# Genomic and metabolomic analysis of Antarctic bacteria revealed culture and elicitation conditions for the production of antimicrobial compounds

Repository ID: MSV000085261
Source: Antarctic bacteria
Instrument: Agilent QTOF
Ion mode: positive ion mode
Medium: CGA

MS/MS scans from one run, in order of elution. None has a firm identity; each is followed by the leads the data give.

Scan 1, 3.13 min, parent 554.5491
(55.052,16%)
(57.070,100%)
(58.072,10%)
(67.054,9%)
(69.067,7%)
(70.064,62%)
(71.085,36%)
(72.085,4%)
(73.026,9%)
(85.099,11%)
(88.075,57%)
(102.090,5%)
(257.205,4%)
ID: Ion formula probably C35H72NO3+. Estimated probability 0.88.
Annotated peaks: 71.085 C5H11+; 67.054 C5H7+; 57.070 C4H9+; 55.052 C4H7+

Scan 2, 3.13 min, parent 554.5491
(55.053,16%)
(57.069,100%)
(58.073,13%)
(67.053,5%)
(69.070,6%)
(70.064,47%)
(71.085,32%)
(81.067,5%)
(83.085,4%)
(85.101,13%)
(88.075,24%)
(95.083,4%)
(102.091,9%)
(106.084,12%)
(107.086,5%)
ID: Ion formula probably C35H72NO3+. Estimated probability 0.88.
Annotated peaks: 85.101 C6H13+; 83.085 C6H11+; 71.085 C5H11+; 69.070 C5H9+; 67.053 C5H7+; 57.069 C4H9+; 55.053 C4H7+

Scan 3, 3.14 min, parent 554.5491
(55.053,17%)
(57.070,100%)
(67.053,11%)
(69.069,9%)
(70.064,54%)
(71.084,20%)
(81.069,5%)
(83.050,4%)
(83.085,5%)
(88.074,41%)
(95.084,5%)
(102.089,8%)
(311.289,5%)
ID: Ion formula probably C35H72NO3+. Estimated probability 0.88.
Annotated peaks: 95.084 C7H11+; 83.085 C6H11+; 83.050 C5H7O+; 81.069 C6H9+; 71.084 C5H11+; 69.069 C5H9+; 67.053 C5H7+; 57.070 C4H9+; 55.053 C4H7+

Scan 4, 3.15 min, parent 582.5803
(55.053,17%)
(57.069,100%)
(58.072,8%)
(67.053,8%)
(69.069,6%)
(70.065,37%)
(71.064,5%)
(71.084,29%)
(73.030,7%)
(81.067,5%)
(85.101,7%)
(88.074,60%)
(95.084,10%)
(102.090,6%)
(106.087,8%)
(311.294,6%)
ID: Tentative formulas, best first: C37H76NO3+ 0.79. If right, neutral C37H75NO3, [M+H]+. Under C37H76NO3+: assigned ions: 311.294 C20H39O2+, 106.087 C4H12NO2+, 102.090 C5H12NO+, 95.084 C7H11+, 88.074 C4H10NO+, 85.101 C6H13+, 73.030 C3H5O2+, 71.084 C5H11+, 70.065 C4H8N+, 69.069 C5H9+, 67.053 C5H7+, 57.069 C4H9+, 55.053 C4H7+.

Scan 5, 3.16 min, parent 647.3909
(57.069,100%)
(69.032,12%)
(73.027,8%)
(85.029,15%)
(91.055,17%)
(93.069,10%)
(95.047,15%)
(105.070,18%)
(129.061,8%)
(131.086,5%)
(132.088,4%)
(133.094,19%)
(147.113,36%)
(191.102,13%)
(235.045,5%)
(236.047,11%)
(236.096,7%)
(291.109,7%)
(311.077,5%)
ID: Small ions: 105.070 C8H9+, 85.029 C4H5O2+, 73.027 C3H5O2+, 57.069 C4H9+.

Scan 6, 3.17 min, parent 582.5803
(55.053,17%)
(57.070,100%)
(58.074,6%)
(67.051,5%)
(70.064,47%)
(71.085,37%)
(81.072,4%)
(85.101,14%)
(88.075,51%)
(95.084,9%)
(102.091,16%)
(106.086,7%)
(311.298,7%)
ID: Tentative formulas, best first: C37H76NO3+ 0.81. If right, neutral C37H75NO3, [M+H]+. Under C37H76NO3+: fragment formulas: 106.086 C4H12NO2+, 102.091 C5H12NO+, 95.084 C7H11+, 88.075 C4H10NO+, 85.101 C6H13+, 71.085 C5H11+, 70.064 C4H8N+, 57.070 C4H9+, 55.053 C4H7+.

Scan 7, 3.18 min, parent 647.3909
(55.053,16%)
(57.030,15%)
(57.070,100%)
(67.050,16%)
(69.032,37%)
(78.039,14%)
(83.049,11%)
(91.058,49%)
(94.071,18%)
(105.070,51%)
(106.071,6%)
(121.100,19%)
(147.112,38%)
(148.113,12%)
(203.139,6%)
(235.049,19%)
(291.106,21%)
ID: Small ions: 105.070 C8H9+, 57.070 C4H9+, 55.053 C4H7+.

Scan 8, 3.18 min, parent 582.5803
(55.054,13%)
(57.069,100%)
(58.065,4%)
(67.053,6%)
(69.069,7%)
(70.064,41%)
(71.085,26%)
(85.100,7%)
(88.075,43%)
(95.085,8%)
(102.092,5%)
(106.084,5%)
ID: Tentative formulas, best first: C37H76NO3+ 0.81. If right, neutral C37H75NO3, [M+H]+. Under C37H76NO3+: assigned ions: 102.092 C5H12NO+, 95.085 C7H11+, 88.075 C4H10NO+, 85.100 C6H13+, 71.085 C5H11+, 70.064 C4H8N+, 69.069 C5H9+, 67.053 C5H7+, 58.065 C3H8N+, 57.069 C4H9+, 55.054 C4H7+.

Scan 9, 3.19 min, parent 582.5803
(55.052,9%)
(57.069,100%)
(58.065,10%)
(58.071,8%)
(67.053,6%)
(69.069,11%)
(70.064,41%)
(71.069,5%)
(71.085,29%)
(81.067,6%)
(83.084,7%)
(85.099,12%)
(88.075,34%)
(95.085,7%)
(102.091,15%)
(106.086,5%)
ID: Tentative formulas, best first: C37H76NO3+ 0.77. If right, neutral C37H75NO3, [M+H]+. Under C37H76NO3+: fragment formulas: 106.086 C4H12NO2+, 102.091 C5H12NO+, 95.085 C7H11+, 88.075 C4H10NO+, 85.099 C6H13+, 83.084 C6H11+, 71.085 C5H11+, 70.064 C4H8N+, 69.069 C5H9+, 67.053 C5H7+, 58.065 C3H8N+, 57.069 C4H9+, 55.052 C4H7+.

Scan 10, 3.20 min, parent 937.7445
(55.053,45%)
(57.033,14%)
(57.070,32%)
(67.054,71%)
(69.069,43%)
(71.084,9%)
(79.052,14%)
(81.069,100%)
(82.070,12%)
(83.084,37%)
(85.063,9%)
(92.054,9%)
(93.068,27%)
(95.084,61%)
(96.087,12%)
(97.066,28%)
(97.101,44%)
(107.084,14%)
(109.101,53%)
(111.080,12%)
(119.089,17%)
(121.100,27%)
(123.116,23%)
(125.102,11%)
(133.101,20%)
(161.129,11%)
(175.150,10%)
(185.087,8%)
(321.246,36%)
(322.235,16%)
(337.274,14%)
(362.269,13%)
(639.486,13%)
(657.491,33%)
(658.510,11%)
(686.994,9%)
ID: Small ions: 133.101 C10H13+, 97.101 C7H13+, 83.084 C6H11+, 71.084 C5H11+, 69.069 C5H9+, 57.070 C4H9+, 57.033 C3H5O+, 55.053 C4H7+.

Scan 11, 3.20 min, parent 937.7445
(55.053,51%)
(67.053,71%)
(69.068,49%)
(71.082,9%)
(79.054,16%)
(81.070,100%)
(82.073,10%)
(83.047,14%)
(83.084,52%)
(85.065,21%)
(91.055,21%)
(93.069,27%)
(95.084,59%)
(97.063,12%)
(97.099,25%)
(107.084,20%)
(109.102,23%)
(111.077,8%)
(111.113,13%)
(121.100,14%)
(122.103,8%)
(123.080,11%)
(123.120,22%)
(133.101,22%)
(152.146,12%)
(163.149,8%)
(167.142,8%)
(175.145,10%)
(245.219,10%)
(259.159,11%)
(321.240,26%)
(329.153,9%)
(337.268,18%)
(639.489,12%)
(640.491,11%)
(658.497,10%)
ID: Ion formula probably C57H102NaO8+. Another ion of the same compound would help confirm this. Estimated probability 0.57.
Annotated peaks: 639.489 C39H68NaO5+; 337.268 C19H38NaO3+; 167.142 C11H19O+; 163.149 C12H19+; 133.101 C10H13+; 123.080 C8H11O+; 121.100 C9H13+; 111.077 C5H12NaO+; 109.102 C8H13+; 107.084 C8H11+; 97.099 C7H13+; 93.069 C7H9+; 91.055 C7H7+; 85.065 C5H9O+; 83.084 C6H11+; 81.070 C6H9+; 79.054 C6H7+; 69.068 C5H9+; 55.053 C4H7+

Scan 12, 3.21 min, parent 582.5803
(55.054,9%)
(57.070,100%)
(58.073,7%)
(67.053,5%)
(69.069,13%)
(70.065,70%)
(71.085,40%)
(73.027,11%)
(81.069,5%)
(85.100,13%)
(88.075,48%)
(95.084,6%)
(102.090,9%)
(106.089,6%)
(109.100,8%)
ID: Tentative formulas, best first: C37H76NO3+ 0.78. If right, neutral C37H75NO3, [M+H]+. Under C37H76NO3+: main product ions: 109.100 C8H13+, 102.090 C5H12NO+, 95.084 C7H11+, 88.075 C4H10NO+, 85.100 C6H13+, 81.069 C6H9+, 73.027 C3H5O2+, 71.085 C5H11+, 70.065 C4H8N+, 69.069 C5H9+, 67.053 C5H7+, 57.070 C4H9+, 55.054 C4H7+.

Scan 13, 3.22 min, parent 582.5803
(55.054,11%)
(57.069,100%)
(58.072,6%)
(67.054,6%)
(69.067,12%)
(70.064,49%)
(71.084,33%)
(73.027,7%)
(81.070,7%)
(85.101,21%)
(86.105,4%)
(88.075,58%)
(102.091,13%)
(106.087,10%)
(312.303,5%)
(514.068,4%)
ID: Tentative formulas, best first: C37H76NO3+ 0.79. If right, neutral C37H75NO3, [M+H]+. Under C37H76NO3+: fragment formulas: 106.087 C4H12NO2+, 102.091 C5H12NO+, 88.075 C4H10NO+, 85.101 C6H13+, 81.070 C6H9+, 73.027 C3H5O2+, 71.084 C5H11+, 70.064 C4H8N+, 67.054 C5H7+, 57.069 C4H9+, 55.054 C4H7+.

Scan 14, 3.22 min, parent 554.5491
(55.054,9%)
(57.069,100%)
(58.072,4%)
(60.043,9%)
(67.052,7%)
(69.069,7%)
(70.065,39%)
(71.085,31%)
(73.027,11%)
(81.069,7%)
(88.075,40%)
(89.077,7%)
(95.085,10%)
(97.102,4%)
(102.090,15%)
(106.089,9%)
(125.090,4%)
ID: Ion formula probably C35H72NO3+. Estimated probability 0.88.
Annotated peaks: 97.102 C7H13+; 95.085 C7H11+; 81.069 C6H9+; 73.027 C3H5O2+; 71.085 C5H11+; 69.069 C5H9+; 57.069 C4H9+; 55.054 C4H7+

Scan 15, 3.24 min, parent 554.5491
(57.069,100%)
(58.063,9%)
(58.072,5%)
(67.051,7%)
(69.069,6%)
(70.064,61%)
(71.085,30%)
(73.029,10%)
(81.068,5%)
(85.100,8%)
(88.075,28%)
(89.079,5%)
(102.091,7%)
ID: Ion formula probably C35H72NO3+. Estimated probability 0.88.
Annotated peaks: 85.100 C6H13+; 73.029 C3H5O2+; 71.085 C5H11+; 69.069 C5H9+; 57.069 C4H9+

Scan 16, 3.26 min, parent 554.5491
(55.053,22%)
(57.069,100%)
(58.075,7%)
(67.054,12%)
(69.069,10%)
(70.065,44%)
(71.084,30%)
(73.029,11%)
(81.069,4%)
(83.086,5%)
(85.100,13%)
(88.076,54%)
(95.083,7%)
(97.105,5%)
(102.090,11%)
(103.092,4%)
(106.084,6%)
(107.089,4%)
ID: Ion formula probably C35H72NO3+. Estimated probability 0.88.
Annotated peaks: 85.100 C6H13+; 83.086 C6H11+; 81.069 C6H9+; 73.029 C3H5O2+; 71.084 C5H11+; 69.069 C5H9+; 67.054 C5H7+; 57.069 C4H9+; 55.053 C4H7+
